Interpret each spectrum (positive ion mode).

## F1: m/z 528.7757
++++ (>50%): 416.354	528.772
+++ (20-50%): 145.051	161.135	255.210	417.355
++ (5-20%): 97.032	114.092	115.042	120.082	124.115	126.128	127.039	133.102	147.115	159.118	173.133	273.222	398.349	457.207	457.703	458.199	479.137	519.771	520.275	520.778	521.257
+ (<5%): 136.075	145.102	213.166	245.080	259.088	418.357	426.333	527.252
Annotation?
Fragments with one fitting formula: 173.133 C13H17+, 159.118 C12H15+, 145.102 C11H13+, 133.102 C10H13+, 126.128 C8H16N+, 114.092 C6H12NO+. tR 134 s.

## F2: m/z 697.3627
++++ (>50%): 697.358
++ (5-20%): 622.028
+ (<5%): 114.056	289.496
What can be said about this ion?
Best ion formula, uncertain: C37H51N4O9+. What was isolated is the M+2 isotope of that ion. tR 73 s.

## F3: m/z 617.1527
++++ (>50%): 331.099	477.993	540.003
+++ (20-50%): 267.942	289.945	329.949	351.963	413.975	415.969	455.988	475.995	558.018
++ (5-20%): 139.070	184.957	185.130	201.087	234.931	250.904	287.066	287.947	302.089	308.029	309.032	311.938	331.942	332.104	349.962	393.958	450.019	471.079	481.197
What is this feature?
Ion formula C27H30NaO15+; adduct and structure open. A better scan would help confirm this. Some main peaks are unassigned, so the spectrum may be mixed. tR 82 s.

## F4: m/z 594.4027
++++ (>50%): 576.390 [C33H54NO7+ loss of H2O]
+++ (20-50%): 577.393
++ (5-20%): 112.076 [C6H10NO+]	578.396
+ (<5%): 84.082	124.112	147.118	161.133	163.112	253.193	255.211	271.212	435.274	574.379	575.378	579.407	592.390
What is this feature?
Best ion formula, uncertain: C33H56NO8+. tR 102 s.

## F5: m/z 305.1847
++++ (>50%): 180.102 [C10H14NO2+ loss of C7H11NO]
++ (5-20%): 120.083	121.088	124.076 [C7H10NO+ loss of C10H15NO2]	138.093	162.090	166.088	181.107	245.134	245.166 [C15H21N2O+ loss of C2H4O2]
+ (<5%): 91.056	108.081 [C7H10N+ loss of C10H15NO3]	168.110	180.072	201.147	203.086	205.028	206.985	244.114	246.165	259.152
Identity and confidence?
Best ion formula, uncertain: C17H25N2O3+. A better scan would help confirm this. tR 125 s.

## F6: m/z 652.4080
++++ (>50%): 255.211 [C19H27+]	592.380	593.392 [C33H55NO8+•]	652.407 [precursor]
+++ (20-50%): 435.278	545.352 [C32H49O7+ loss of C3H9NO3]	574.372
++ (5-20%): 121.064	121.104	129.101	129.119	147.082 [C10H11O+]	147.118 [C11H15+]	161.096 [C11H13O+]	165.089	178.121	199.148 [C15H19+]	206.083	256.216	272.183	279.099	288.054	436.273 [C24H38NO6+]	468.237	471.060	513.238	546.351	563.365	575.385 [C33H53NO7+•]	576.401	577.294	594.388	622.024	622.057	634.321	634.393 [C35H56NO9+ loss of H2O]
Best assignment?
C35H58NO10+; most likely C35H57NO10 as [M+H]+. No structure assigned. tR 130 s.
Structure candidates for C35H57NO10 [M+H]+, most likely first: CC(=O)OC1CC(CO)CNC12OC1CC3C4CCC5CC(OC6OC(CO)C(O)C(O)C6O)CCC5(C)C4CCC3(C)C1C2C (in silico): 0.21 | other: 0.79

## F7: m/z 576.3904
++++ (>50%): 576.389 [precursor]
+++ (20-50%): 255.211 [C19H27+]
++ (5-20%): 142.123 [C8H16NO+]	147.116 [C11H15+]	161.133 [C12H17+]	256.215	396.327 [C27H42NO+ loss of C6H12O6]	435.273 [C25H39O6+ loss of C8H15NO]
+ (<5%): 86.097 [C5H12N+]	107.085	115.039	117.070	119.090	124.109	135.118 [C10H15+]	140.107	143.122	145.050 [C6H9O4+]	145.103	149.136	159.115	173.132 [C13H17+]	180.134	187.092	187.153	199.149	273.221 [C19H29O+]	274.227	368.327	397.322	414.330 [C31H42+•]	415.342 [C24H47O5+ loss of C9H7NO2]	436.277	548.397	560.391	573.355
Annotation?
C33H54NO7+; most likely C33H53NO7 as [M+H]+. No structure assigned. A better scan would help confirm this. tR 140 s.

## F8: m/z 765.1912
++++ (>50%): 463.146
++ (5-20%): 303.052 [C15H11O7+]	331.097	464.144 [C24H25NaO8+•]	465.152	647.959	677.965	695.965	696.970	721.956	739.950	740.980
+ (<5%): 324.021	325.027	367.079	423.108	518.011	602.008	705.941
Which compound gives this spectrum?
Likely quercetin 3-(2G-xylosylrutinoside), CC1OC(OCC2OC(Oc3c(-c4ccc(O)c(O)c4)oc4cc(O)cc(O)c4c3=O)C(OC3OCC(O)C(O)C3O)C(O)C2O)C(O)C(O)C1O or a close isomer (C32H38O20, [M+Na]+). Class: Flavonoids. tR 45 s.
Structure candidates for C32H38O20 [M+Na]+, most likely first: quercetin 3-(2G-xylosylrutinoside), CC1OC(OCC2OC(Oc3c(-c4ccc(O)c(O)c4)oc4cc(O)cc(O)c4c3=O)C(OC3OCC(O)C(O)C3O)C(O)C2O)C(O)C(O)C1O: 0.06 | CC1OC(OCC2OC(Oc3c(-c4ccc(O)c(O)c4)oc4cc(O)cc(O)c4c3=O)C(OC3OCC(O)(CO)C3O)C(O)C2O)C(O)C(O)C1O: 0.05 | Helicianeoide B, CC1OC(Oc2c(-c3ccc(O)c(O)c3)oc3cc(O)cc(O)c3c2=O)C(OC2OC(COC3OCC(O)C(O)C3O)C(O)C(O)C2O)C(O)C1O: 0.04 | other: 0.85

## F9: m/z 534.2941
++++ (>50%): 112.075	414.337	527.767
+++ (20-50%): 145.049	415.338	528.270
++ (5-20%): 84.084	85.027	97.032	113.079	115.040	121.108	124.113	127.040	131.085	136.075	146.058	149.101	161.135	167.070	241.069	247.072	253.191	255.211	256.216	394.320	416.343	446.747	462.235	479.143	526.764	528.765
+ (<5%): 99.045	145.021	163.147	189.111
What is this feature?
Best ion formula, uncertain: C25H44NO11+. Some main peaks are unassigned, so the spectrum may be mixed. tR 100 s.

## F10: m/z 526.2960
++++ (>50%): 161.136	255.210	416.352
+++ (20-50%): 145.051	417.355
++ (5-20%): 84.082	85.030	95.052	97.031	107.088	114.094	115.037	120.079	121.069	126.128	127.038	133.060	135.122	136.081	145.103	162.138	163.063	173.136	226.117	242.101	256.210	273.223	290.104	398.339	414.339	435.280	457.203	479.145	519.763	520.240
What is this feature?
Fragments with one fitting formula: 126.128 C8H16N+, 85.030 C4H5O2+, 84.082 C5H10N+. tR 136 s.

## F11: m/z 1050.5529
++++ (>50%): 1032.532 [C50H82NO21+ loss of H2O]	1033.542 [C50H83NO21+•]
++ (5-20%): 253.189	394.326	395.314 [C24H43O4+]	621.955	1030.505	1031.535	1033.441	1034.521 [C49H80NO22+ loss of CH4]	1034.568	1048.535
+ (<5%): 144.055	325.113	413.315	415.299 [C30H39O+]	535.189	576.391	644.015	812.710	1032.414	1035.571	1047.979
Annotation?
C50H84NO22+; most likely C50H83NO22 as [M+H]+. No structure assigned. A better scan would help confirm this. tR 97 s.
Structure candidates for C50H83NO22 [M+H]+, most likely first: Lycoperoside H, CC1CNC2C(C)C3C(CC4C5CCC6CC(OC7OC(CO)C(OC8OC(CO)C(O)C(OC9OCC(O)C(O)C9O)C8OC8OC(CO)C(O)C(O)C8O)C(O)C7O)CCC6(C)C5CCC43C)OC2(O)C1: 0.15 | CC1CNC2(OC3CC4C5CCC6CC(OC7OC(CO)C(OC8OC(CO)C(O)C(OC9OCC(O)C(O)C9O)C8OC8OC(CO)C(O)C(O)C8O)C(O)C7O)CCC6(C)C5CCC4(C)C3C2C)C(O)C1 (in silico): 0.12 | other: 0.73

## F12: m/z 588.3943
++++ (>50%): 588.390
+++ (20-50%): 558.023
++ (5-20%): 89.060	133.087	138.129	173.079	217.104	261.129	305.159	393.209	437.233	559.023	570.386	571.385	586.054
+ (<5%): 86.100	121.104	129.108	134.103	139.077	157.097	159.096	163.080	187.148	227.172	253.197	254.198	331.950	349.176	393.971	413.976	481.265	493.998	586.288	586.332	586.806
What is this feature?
Mass differences fit H2O to 570.386. Fragments with one fitting formula: 138.129 C9H16N+, 89.060 C4H9O2+. tR 137 s.

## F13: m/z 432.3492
++++ (>50%): 414.337 [C27H44NO2+ loss of H2O]
+++ (20-50%): 216.122	415.339
++ (5-20%): 112.074	161.132 [C12H17+]	273.125	273.224 [C19H29O+ loss of C8H17NO2]	412.316
+ (<5%): 84.079	101.019	107.087	109.096	159.071	183.152	212.080	242.088	255.211 [C19H27+ loss of C8H19NO3]	271.063	271.210	288.228	291.129	404.202	412.251	432.347 [precursor]
What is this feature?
C27H46NO3+; most likely C27H45NO3 as [M+H]+. No structure assigned. A better scan would help confirm this. tR 97 s.
Structure candidates for C27H45NO3 [M+H]+, most likely first: CC1CNC2C(C)C3C(CC4C5CCC6CC(O)CCC6(C)C5CCC43C)OC2(O)C1: 0.09 | CC1CNC2(CC1O)OC1CC3C4CCC5CC(O)CCC5(C)C4CCC3(C)C1C2C: 0.05 | Peimine, CC1CCC2N(C1)CC1C3CC4C(CC(O)C5CC(O)CCC54C)C3CCC1C2(C)O: 0.03 | other: 0.83

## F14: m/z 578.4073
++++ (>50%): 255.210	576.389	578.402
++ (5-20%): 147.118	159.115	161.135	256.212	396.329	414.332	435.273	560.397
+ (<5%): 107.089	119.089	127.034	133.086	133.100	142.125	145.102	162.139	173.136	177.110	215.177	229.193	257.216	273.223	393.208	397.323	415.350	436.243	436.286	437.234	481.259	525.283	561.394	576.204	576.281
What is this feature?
Ion formula C33H56NO7+; adduct and structure open. tR 138 s.

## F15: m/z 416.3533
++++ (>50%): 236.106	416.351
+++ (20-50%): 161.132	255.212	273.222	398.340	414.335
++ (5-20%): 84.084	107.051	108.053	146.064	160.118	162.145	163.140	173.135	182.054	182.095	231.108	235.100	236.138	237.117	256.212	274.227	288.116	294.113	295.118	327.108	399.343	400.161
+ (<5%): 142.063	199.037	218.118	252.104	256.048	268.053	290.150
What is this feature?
Ion formula C27H46NO2+; adduct and structure open. tR 137 s.

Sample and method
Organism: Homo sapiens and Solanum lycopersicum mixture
Instrument: maXis
Preparation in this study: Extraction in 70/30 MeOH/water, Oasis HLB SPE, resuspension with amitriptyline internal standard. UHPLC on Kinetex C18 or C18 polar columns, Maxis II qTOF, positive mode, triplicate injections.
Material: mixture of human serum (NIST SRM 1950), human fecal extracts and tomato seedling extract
Extract: 70/30 methanol/water, SPE Oasis HLB
Title: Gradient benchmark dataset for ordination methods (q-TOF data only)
